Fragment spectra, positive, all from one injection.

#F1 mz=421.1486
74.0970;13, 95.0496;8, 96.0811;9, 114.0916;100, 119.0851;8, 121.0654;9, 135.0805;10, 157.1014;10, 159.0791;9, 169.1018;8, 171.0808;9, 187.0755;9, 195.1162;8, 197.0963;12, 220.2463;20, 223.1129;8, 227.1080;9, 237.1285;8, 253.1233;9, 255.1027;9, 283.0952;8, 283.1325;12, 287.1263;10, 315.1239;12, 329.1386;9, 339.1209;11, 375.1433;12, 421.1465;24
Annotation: Losses from the precursor: CH2O2 to 375.1433. By mass alone: 157.1014 C12H13+, 135.0805 C9H11O+, 121.0654 C8H9O+, 114.0916 C6H12NO+, 74.0970 C4H12N+. Eluted at 4.3 min.

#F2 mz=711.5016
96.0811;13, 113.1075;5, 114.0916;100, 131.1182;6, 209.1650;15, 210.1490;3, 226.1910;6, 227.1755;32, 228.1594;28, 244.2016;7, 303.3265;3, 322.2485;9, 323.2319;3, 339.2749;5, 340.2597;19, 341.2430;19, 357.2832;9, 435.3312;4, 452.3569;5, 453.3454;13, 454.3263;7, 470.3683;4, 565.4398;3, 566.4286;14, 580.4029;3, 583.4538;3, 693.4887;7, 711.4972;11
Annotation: Best ion formula, uncertain: C36H67N6O8+. Eluted at 4.5 min.
Chance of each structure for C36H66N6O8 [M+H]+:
NC(=O)CCCCCNC(=O)CCCCCNC(=O)CCCCCNC(=O)CCCCCNC(=O)CCCCCNC(=O)CCCCC(=O)O (in silico): 0.10
other: 0.90

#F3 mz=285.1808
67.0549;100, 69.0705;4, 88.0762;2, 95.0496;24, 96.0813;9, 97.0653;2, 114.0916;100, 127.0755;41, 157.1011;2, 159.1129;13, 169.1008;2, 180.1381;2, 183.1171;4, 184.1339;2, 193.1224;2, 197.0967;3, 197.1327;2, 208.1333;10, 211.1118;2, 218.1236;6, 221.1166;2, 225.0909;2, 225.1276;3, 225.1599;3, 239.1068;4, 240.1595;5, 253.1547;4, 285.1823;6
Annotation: Likely formula C14H24N2O4 ([M+H]+, ion C14H25N2O4+). Eluted at 4.2 min.

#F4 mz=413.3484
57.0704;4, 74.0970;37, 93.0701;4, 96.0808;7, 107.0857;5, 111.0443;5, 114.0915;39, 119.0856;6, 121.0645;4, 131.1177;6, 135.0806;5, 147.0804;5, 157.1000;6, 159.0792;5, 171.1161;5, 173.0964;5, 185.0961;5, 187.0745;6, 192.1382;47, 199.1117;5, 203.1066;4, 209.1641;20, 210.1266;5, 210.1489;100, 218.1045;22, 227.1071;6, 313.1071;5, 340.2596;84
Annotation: By mass alone: 119.0856 C9H11+, 114.0915 C6H12NO+, 111.0443 C6H7O2+, 96.0808 C6H10N+, 74.0970 C4H12N+. Eluted at 4.3 min.

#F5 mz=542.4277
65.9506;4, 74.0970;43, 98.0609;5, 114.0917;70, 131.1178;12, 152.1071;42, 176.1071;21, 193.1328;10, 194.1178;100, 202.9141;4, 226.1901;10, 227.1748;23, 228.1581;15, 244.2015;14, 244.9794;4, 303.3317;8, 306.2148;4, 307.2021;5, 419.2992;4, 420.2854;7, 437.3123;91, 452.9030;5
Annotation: Formula candidates: C28H56N5O5+, score 0.09. By mass alone: 152.1071 C9H14NO+, 131.1178 C6H15N2O+, 114.0917 C6H12NO+, 74.0970 C4H12N+. Eluted at 4.3 min.

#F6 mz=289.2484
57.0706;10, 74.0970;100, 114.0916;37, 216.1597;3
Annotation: Formula candidates: C15H33N2O3+, score 0.76. The first would be C15H32N2O3 as [M+H]+. If C15H33N2O3+: assigned ions: 114.0916 C6H12NO+, 74.0970 C4H12N+, 57.0706 C4H9+. Eluted at 4.4 min.

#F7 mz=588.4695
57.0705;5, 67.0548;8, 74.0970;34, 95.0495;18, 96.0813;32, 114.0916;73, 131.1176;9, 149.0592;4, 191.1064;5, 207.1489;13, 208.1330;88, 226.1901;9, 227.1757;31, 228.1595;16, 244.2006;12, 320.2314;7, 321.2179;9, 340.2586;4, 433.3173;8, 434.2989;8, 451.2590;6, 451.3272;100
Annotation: By mass alone: 114.0916 C6H12NO+, 96.0813 C6H10N+, 95.0495 C6H7O+, 74.0970 C4H12N+, 67.0548 C5H7+. Eluted at 4.5 min.

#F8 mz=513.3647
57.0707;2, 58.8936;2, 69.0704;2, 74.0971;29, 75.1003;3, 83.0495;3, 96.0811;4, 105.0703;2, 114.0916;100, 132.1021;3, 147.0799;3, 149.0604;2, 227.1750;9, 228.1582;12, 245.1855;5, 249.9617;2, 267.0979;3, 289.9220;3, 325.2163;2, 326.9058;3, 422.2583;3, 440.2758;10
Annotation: Fragment formulas: 440.2758 C22H38N3O6+, 114.0916 C6H12NO+, 74.0971 C4H12N+. Likely formula C26H48N4O6 ([M+H]+, ion C26H49N4O6+). Likely class: Fatty Acyls. Eluted at 4.5 min.
Chance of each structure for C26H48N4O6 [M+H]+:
CCCCNC(=O)CCC(=O)NCCCCCC(=O)NCCCCCC(=O)NCCCCCC(=O)O (in silico): 0.07
CC(=O)NCCCCCC(=O)NCCCCCC(=O)NCCCCCC(=O)NCCCCCC(=O)O: 0.05
other: 0.88

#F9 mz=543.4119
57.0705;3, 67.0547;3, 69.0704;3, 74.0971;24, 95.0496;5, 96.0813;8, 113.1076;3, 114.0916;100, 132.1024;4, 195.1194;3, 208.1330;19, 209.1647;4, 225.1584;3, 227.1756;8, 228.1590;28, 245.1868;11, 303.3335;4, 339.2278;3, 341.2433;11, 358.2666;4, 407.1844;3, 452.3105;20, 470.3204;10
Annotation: Formula candidates: C28H55N4O6+, score 0.19. By mass alone: 114.0916 C6H12NO+, 96.0813 C6H10N+, 95.0496 C6H7O+, 74.0971 C4H12N+. Eluted at 4.4 min.

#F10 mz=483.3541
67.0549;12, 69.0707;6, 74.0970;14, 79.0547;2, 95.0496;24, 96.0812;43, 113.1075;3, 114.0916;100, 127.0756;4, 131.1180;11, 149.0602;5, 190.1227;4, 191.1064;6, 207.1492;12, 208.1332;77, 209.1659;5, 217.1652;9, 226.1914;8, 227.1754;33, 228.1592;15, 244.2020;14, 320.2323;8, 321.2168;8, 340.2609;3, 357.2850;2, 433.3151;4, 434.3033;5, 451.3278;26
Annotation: Likely formula C25H46N4O5 ([M+H]+, ion C25H47N4O5+). Eluted at 4.5 min.

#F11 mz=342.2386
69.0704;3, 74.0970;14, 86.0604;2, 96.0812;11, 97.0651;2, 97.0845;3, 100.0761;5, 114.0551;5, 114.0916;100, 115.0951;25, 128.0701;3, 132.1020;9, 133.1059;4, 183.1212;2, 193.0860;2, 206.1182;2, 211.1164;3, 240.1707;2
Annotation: Likely formula C17H31N3O4 ([M+H]+, ion C17H32N3O4+). Eluted at 4.5 min.

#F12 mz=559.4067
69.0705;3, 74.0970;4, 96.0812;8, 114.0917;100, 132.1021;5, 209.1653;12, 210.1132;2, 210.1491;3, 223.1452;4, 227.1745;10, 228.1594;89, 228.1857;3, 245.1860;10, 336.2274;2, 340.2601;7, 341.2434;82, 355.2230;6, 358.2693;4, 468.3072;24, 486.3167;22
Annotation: Likely formula C28H51N3O7 ([M+NH4]+, ion C28H55N4O7+). Eluted at 4.3 min.

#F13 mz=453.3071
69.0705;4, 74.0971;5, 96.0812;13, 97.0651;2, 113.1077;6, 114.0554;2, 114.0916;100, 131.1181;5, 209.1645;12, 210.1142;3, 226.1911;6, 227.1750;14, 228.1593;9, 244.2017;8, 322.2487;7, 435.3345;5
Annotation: Fragments: 228.1593 C12H22NO3+, 209.1645 C12H21N2O+, 114.0916 C6H12NO+, 96.0812 C6H10N+. Best ion formula, uncertain: C23H41N4O5+. Eluted at 4.3 min.
Chance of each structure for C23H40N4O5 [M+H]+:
CC1CC(=O)N(CCCCCC(=O)NCCCCCC(=O)NCCCCCC(N)=O)C1=O (in silico): 0.11
other: 0.89

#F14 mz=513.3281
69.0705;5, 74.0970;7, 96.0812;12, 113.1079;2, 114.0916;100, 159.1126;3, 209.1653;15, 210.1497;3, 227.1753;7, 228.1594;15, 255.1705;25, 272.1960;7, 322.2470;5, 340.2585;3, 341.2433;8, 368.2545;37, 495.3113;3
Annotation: Best ion formula, uncertain: C25H45N4O7+. This ion alone may not settle the call. Eluted at 4.3 min.

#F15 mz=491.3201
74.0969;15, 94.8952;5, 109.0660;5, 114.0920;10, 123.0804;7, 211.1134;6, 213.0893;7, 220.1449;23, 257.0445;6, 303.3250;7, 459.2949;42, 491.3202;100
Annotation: Formula candidates: C24H44N4NaO5+, score 0.08. Losses from the precursor: CH4O to 459.2949. By mass alone: 123.0804 C8H11O+, 114.0920 C6H12NO+, 74.0969 C4H12N+. Eluted at 4.3 min.

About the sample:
Source given for the study: environmental samples
Mass spectrometer: Q Exactive
Setting: shipboard incubation experiment
Time: start (T0)
Method: LC-MS/MS positive mode, Q Exactive
Depth: 5m
Material: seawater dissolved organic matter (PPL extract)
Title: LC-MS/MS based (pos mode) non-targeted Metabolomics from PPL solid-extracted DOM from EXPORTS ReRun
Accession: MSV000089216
